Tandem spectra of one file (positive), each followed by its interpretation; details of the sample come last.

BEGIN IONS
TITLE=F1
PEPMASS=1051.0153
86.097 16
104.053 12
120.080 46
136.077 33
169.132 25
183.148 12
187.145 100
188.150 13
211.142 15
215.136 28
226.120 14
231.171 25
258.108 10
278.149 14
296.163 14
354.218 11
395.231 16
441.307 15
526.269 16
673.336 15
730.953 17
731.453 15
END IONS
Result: Small ions: 120.080 C8H10N+, 86.097 C5H12N+. No formula scored well. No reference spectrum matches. Elutes at 5.8 min.

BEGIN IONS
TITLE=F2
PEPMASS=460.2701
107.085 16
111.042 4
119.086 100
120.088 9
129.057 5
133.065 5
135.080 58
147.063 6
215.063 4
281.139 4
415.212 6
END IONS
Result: Small ions: 119.086 C9H11+, 107.085 C8H11+. No formula scored well. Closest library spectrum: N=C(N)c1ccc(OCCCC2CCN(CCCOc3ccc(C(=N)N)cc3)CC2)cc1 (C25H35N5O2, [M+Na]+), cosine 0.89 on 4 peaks; too weak to name it. Elutes at 6.3 min.

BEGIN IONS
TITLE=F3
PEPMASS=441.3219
85.102 6
89.061 24
91.054 6 C7H7+
93.071 9
119.050 6 C8H7O+
121.065 100 C8H9O+
122.068 7
133.086 26
135.080 9 C9H11O+
135.118 7
147.080 17 C10H11O+
149.096 7 C10H13O+
163.113 9
165.090 48 C10H13O2+
177.113 6
209.118 14
240.134 6
247.206 72 C17H27O+
248.209 9
262.149 6
291.232 25 C19H31O2+
315.181 15 C16H27O6+
END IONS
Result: [M+H]+ of C25H44O6; a weak lead is CCCCCCCCCc1ccc(OCCOCCOCCOCCOCCO)cc1 or something close to it. Confidence 0.52. Elutes at 7.7 min.
Candidates for C25H44O6 [M+H]+, with the chance of each: CCCCCCCCCc1ccc(OCCOCCOCCOCCOCCO)cc1 0.21; CCCCCCC(C)(C)c1ccc(OCCOCCOCCOCCOCCO)cc1 0.09; CCC(C)CCC(CC)c1ccc(OCCOCCOCCOCCOCCO)cc1 0.04; not listed 0.66

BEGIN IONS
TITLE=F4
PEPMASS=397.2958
71.086 5 C5H11+
85.102 8 C6H13+
89.060 10
91.055 6 C7H7+
93.070 9 C7H9+
103.054 4 C8H7+
105.045 6
119.084 6 C9H11+
121.064 100 C8H9O+
122.068 10
133.086 10
135.079 9
147.080 15 C10H11O+
149.094 6
165.091 31 C10H13O2+
183.098 3
209.117 6 C12H17O3+
227.129 4
247.207 30
248.209 5
271.154 10 C14H23O5+
291.231 8 C19H31O2+
END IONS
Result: [M+H]+ of C23H40O5; a weak lead is nonoxynol 4, CCCCCCCCCc1ccc(OCCOCCOCCOCCO)cc1 or something close to it. Confidence 0.51. Elutes at 7.7 min.
Candidates for C23H40O5 [M+H]+, with the chance of each: CCCCCCC(C)(C)c1ccc(OCCOCCOCCOCCO)cc1 0.25; nonoxynol 4, CCCCCCCCCc1ccc(OCCOCCOCCOCCO)cc1 0.19; not listed 0.56

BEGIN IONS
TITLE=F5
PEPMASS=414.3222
85.102 7 C6H13+
89.061 21
121.064 100 C8H9O+
122.068 7
133.086 17
135.077 7
147.081 14
149.096 8 C10H13O+
163.109 6
165.090 62 C10H13O2+
166.096 6
209.118 7
227.126 7 C12H19O4+
247.206 27
248.208 8
271.155 48 C14H23O5+
272.160 6
291.231 7
293.136 15
333.168 6
339.220 5
357.222 9
END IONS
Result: Ion C23H44NO5+, likely [M+NH4]+ of C23H40O5; structure open. Confidence 0.96. Elutes at 7.7 min.
Candidates for C23H40O5 [M+NH4]+, with the chance of each: CCCCCCC(C)(C)c1ccc(OCCOCCOCCOCCO)cc1 0.30; not listed 0.70

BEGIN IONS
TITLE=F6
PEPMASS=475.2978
251.047 77
252.051 12
269.056 3
307.110 100 C16H20O4P+
308.114 16
309.109 3
363.174 79
364.173 19
419.242 7
END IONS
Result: Ion C28H44O4P+, likely [M+H]+ of C28H43O4P; structure open. Confidence 0.90. Elutes at 8.4 min.
Candidates for C28H43O4P [M+H]+, with the chance of each: bis(2,4-ditert-butylphenyl) hydrogen phosphate, CC(C)(C)c1ccc(OP(=O)(O)Oc2ccc(C(C)(C)C)cc2C(C)(C)C)c(C(C)(C)C)c1 0.30; bis(2,6-ditert-butylphenyl) hydrogen phosphate, CC(C)(C)c1cccc(C(C)(C)C)c1OP(=O)(O)Oc1c(C(C)(C)C)cccc1C(C)(C)C 0.07; CC(C)(C)CC(C)(C)c1ccc(OP(=O)(O)Oc2ccc(C(C)(C)CC(C)(C)C)cc2)cc1 0.04; bis(3,5-ditert-butylphenyl) hydrogen phosphate, CC(C)(C)c1cc(OP(=O)(O)Oc2cc(C(C)(C)C)cc(C(C)(C)C)c2)cc(C(C)(C)C)c1 0.03; not listed 0.56

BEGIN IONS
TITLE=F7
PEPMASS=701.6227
105.069 4 C8H9+
159.118 4
355.302 17
367.310 6 C25H39N2+
384.326 100 C26H42NO+
385.334 31 C26H43NO+•
401.353 41 C26H45N2O+
402.355 14
665.602 27
666.604 16 C44H78N2O2+•
698.470 34
698.969 32
699.416 5
699.476 53
699.981 36
END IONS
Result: Ion formula probably C44H81N2O4+. Confidence 0.64. Elutes at 9.6 min.
Candidates for C44H80N2O4 [M+H]+, with the chance of each: CCCCCCC(O)CCCCCCCCCCC(=O)NCc1cccc(CNC(=O)CCCCCCCCCCC(O)CCCCCC)c1 0.30; CCCCCCC(O)CCCCCCCCCCC(=O)NCc1ccc(CNC(=O)CCCCCCCCCCC(O)CCCCCC)cc1 0.04; not listed 0.66

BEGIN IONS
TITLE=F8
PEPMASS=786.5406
117.091 2 C6H13O2+
175.138 1
184.075 3 C12H10NO+
233.179 1
389.248 1 C27H33O2+
390.258 1
447.301 1 C27H44O3P+
505.311 1
505.342 1 C30H50O4P+
621.425 1
679.474 1 C42H66NO4P+•
737.508 1 C45H72NO5P+•
786.541 100 C46H77NO7P+ (precursor)
END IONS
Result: Ion formula probably C46H77NO7P+. This scan alone may not settle the call. Confidence 0.72. Elutes at 10.1 min.

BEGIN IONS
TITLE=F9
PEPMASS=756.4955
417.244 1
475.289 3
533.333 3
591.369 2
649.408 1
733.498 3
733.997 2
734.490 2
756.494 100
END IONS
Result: Ion formula probably C44H71NO7P+. This scan alone may not settle the call. Elutes at 10.3 min.

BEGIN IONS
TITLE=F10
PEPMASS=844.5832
115.075 1 C6H11O2+
117.090 1
157.103 2
175.134 1 C12H17N+•
186.125 2 C11H17NNa+
215.148 1
233.177 1 C15H23NO+•
331.207 1
389.254 2
447.299 1
448.303 1
505.341 2
563.381 2 C31H57NaO5P+
564.389 1
621.427 3
622.434 1 C37H62NNaO3P+
679.457 1 C38H66NO7P+•
737.502 1 C40H75NaO8P+
738.507 1 C41H73NO8P+
796.547 1
842.595 1
844.583 100 C47H84NNaO8P+ (precursor)
END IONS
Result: Ion formula probably C47H84NNaO8P+. Elutes at 10.6 min.

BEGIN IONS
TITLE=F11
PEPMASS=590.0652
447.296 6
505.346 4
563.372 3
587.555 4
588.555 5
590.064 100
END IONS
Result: Reads as inorganic or metal-containing ion. This scan alone may not settle the call. Confidence 0.53. Elutes at 10.7 min.

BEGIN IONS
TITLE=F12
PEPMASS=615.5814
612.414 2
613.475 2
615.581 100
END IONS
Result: Ion formula C38H76N2NaO2+; adduct and structure open. This ion alone may not settle the call. Elutes at 11.8 min.

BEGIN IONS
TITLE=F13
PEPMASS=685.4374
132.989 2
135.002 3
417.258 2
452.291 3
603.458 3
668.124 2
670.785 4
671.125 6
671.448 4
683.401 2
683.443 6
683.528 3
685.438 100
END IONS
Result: Ion formula probably C42H63NaO4P+. This ion alone may not settle the call. Elutes at 11.9 min.

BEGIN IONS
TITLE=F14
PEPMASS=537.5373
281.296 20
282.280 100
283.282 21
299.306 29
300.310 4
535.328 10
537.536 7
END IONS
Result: Ion formula probably C34H69N2O2+. This scan alone may not settle the call. Elutes at 12.0 min.

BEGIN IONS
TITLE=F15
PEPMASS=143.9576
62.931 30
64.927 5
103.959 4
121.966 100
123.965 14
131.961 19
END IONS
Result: Reads as inorganic or metal-containing ion. Confidence 0.80. Elutes at 12.4 min.

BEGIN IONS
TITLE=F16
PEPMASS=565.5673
226.952 3
281.295 15 C18H37N2+
282.279 100 C18H36NO+
283.282 16
299.305 23 C18H39N2O+
300.311 8
309.327 14 C20H41N2+
310.310 95 C20H40NO+
311.312 20
312.315 4
327.337 20 C20H43N2O+
328.339 5
565.565 10 C36H73N2O2+ (precursor)
END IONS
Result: [M+H]+ of C36H72N2O2; a weak lead is N-[2-(hexadecanoylamino)ethyl]octadecanamide, CCCCCCCCCCCCCCCCCC(=O)NCCNC(=O)CCCCCCCCCCCCCCC or something close to it. Confidence 0.58. Elutes at 13.1 min.
Candidates for C36H72N2O2 [M+H]+, with the chance of each: N-[2-(hexadecanoylamino)ethyl]octadecanamide, CCCCCCCCCCCCCCCCCC(=O)NCCNC(=O)CCCCCCCCCCCCCCC 0.58; not listed 0.42

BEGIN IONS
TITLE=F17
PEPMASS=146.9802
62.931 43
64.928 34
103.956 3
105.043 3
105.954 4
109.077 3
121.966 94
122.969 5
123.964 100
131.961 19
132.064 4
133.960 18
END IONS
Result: Reads as inorganic or metal-containing ion. Confidence 0.80. Elutes at 13.2 min.

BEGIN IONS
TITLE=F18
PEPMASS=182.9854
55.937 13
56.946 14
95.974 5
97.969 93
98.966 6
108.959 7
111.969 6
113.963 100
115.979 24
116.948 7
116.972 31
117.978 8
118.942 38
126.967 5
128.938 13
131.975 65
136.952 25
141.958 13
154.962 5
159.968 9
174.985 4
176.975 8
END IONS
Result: Reads as inorganic or metal-containing ion. Confidence 0.80. Elutes at 13.4 min.

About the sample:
Source given for the study: food fermentation metagenome
Mass spectrometer: maXis
Preparation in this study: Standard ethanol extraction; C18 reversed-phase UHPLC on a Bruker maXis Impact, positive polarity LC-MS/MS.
Method: C18 RP-UHPLC, positive, maXis Impact
Food category: Cheese_cow_hard
Material: cheddar cheese
Extract: ethanol
Study: GFOP - Food - Plate7 cheese
Tags: Global FoodOmics Food cheese untargeted
Accession: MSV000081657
